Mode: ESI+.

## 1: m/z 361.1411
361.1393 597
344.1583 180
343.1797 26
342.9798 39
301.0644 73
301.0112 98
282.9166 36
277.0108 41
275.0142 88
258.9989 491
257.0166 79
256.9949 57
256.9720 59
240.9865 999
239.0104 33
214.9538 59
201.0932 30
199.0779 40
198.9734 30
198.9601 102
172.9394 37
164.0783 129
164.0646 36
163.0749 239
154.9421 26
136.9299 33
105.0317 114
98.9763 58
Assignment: Ion formula probably C21H22NaO4+. This ion alone may not settle the call. Much of the strong signal is not assigned to this ion. RT = 0.5 min

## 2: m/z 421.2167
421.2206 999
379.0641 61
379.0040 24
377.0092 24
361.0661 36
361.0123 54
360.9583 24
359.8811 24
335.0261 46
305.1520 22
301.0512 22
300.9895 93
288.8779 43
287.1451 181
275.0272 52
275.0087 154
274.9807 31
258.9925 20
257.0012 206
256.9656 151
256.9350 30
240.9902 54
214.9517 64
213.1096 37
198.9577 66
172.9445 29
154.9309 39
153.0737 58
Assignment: No confident formula. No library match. RT = 0.7 min

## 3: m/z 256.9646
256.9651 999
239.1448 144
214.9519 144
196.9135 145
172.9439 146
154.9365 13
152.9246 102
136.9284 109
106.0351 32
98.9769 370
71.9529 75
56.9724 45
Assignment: Likely inorganic or metal-containing ion. (p = 0.65). RT = 1.1 min

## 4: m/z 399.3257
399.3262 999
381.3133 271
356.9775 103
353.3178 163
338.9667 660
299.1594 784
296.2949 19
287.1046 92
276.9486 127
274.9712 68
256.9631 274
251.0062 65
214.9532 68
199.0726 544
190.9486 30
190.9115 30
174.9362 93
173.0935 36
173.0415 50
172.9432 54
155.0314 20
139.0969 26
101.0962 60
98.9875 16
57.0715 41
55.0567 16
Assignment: Ion formula probably C27H43O2+. This ion alone may not settle the call. RT = 3.3 min

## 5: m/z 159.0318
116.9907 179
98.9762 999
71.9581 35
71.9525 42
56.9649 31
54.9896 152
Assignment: Likely inorganic or metal-containing ion. (p = 0.80). RT = 4.3 min

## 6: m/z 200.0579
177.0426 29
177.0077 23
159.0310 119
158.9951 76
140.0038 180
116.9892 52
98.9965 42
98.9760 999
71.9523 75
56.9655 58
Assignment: Probably not a sample metabolite as such: calcium adduct ion, CaC7H14NO3+. (p = 0.58). RT = 4.3 min

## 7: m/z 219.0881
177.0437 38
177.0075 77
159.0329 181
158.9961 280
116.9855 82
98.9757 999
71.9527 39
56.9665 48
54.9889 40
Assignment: Likely metal adduct ion. (p = 0.71). RT = 4.4 min

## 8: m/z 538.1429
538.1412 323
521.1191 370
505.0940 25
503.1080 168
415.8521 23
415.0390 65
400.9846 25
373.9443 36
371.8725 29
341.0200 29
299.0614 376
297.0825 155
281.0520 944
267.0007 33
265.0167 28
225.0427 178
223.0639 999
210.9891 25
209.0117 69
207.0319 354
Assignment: Neutral losses: NH3 to 521.1191, H2O + NH3 to 503.1080. No confident formula. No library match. RT = 4.5 min

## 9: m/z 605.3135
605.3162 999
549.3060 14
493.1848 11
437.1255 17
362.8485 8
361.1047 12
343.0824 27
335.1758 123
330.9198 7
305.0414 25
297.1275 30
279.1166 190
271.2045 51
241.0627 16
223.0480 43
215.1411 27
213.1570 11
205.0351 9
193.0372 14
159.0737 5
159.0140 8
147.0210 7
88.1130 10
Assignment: Fragments with one fitting formula: 88.1130 C5H14N+. No confident formula. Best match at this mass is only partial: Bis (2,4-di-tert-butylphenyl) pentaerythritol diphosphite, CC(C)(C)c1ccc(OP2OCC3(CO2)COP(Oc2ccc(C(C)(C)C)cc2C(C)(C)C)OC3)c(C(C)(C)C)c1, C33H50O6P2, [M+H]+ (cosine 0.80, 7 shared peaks). RT = 7.4 min

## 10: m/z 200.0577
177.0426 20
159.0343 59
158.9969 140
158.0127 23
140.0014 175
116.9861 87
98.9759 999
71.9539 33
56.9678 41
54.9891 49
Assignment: Probably not a sample metabolite as such: calcium adduct ion, CaC7H14NO3+. (p = 0.58). RT = 7.6 min

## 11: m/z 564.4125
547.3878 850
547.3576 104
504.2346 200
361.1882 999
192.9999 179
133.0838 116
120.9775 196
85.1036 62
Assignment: Neutral losses: NH3 to 547.3878. No confident formula. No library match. RT = 7.7 min

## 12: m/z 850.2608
850.2604 999 C35H48NO23+ precursor
815.2345 65
815.2118 127
790.6185 43
520.1470 46 C24H26NO12+
519.1416 58 C14H31O20+
503.1197 103 C24H23O12+
447.1424 54 C26H23O7+
447.1305 43 C22H23O10+
445.1269 113 C26H21O7+
445.1052 43
431.1047 21 C14H23O15+
429.0807 53 C21H17O10+
373.1005 111
372.0971 69
371.1057 233 C27H15O2+
357.0693 36
356.0767 29
355.0734 247 C8H19O15+
343.0193 75
342.0177 19
341.0278 115 C17H9O8+
341.0141 38 C13H9O11+
299.0600 26 C9H15O11+
297.0822 97 C10H17O10+
281.0553 90
267.0014 58
223.0708 30
Assignment: Ion formula probably C35H48NO23+. (p = 0.62). RT = 8.0 min

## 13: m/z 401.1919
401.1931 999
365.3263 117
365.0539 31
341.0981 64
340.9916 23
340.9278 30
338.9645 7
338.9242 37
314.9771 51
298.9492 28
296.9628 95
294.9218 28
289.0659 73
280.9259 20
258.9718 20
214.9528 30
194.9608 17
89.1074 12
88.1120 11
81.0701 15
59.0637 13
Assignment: Fragments with one fitting formula: 89.1074 C4H13N2+, 88.1120 C5H14N+, 81.0701 C6H9+. No confident formula. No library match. RT = 8.6 min

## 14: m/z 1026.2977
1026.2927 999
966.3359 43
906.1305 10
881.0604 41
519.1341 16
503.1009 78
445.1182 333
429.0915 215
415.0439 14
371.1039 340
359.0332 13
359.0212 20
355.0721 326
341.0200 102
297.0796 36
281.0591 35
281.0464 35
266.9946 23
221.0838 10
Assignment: Likely siloxane background ion. (p = 0.95). RT = 10.4 min

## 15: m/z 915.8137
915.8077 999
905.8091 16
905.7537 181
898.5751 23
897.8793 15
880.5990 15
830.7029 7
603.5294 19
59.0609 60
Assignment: Ion formula probably C58H108NO6+. What was isolated is the M+1 isotope of that ion. RT = 10.5 min

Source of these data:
Run details: run type: pooled QC
Dataset: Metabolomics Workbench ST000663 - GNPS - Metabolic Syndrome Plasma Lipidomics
